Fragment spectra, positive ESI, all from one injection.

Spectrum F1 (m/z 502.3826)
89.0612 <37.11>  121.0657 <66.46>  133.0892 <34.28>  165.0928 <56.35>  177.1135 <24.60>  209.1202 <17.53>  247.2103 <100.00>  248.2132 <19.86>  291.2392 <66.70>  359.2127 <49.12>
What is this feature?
Unassigned. Retention time: 460 s.

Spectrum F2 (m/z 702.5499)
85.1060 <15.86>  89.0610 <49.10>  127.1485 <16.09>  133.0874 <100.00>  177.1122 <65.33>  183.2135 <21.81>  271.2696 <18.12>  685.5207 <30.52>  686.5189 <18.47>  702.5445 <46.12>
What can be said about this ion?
Neutral losses: NH3 to 685.5207. By mass alone: 127.1485 C9H19+. Retention time: 489 s.

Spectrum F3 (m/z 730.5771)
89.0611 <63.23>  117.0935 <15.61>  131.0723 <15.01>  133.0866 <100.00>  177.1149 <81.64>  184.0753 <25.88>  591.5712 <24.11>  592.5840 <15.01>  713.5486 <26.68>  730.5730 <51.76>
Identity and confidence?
Neutral losses: NH3 to 713.5486. By mass alone: 133.0866 C6H13O3+. Retention time: 530 s.

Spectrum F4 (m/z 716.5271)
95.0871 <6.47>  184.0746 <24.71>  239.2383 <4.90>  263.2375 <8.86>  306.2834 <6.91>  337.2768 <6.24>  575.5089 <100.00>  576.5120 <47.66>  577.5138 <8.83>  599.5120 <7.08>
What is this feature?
Ion formula C39H75NO8P+; adduct and structure open. Retention time: 597 s.

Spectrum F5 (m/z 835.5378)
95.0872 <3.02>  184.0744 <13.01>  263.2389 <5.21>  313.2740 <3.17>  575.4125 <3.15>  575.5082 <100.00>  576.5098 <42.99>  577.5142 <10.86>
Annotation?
Ion formula probably C43H80O13P+. Another ion of the same compound would help confirm this. Retention time: 609 s.

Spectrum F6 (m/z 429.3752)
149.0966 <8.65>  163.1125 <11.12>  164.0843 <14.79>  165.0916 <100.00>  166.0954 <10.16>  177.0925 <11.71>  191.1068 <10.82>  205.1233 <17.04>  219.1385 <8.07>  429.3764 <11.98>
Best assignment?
Likely formula C29H48O2 ([M+H]+, ion C29H49O2+). Retention time: 615 s.
Chance of each structure for C29H48O2 [M+H]+: 30% C=C(C)CCCC(C)CCCC(C)CCCC1(C)CCc2c(C)c(O)c(C)c(C)c2O1 | 3% C=C(C)C(CCC(C)CCCC(C)C)CCC1(C)CCc2c(C)c(O)c(C)c(C)c2O1 | 67% other
Annotated peaks: 149.0966: C10H13O+ | 163.1125: C11H15O+ | 165.0916: C10H13O2+ | 191.1068: C12H15O2+ | 205.1233: C13H17O2+ | 219.1385: C14H19O2+ | 429.3764: C29H49O2+ precursor

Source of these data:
Source given for the study: food metagenome
Acquired on: maXis
Preparation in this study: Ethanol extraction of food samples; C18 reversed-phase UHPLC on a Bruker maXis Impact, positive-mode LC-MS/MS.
Sample metadata: extract: ethanol; material: Formula (go max); method: C18 RP-UHPLC, positive mode, maXis Impact; food group: Infant_formula_NFS
Project: GFOP - Food - Plate15 grain
Tags: Global FoodOmics, GFOP, food, grain, metabolome, microbiome
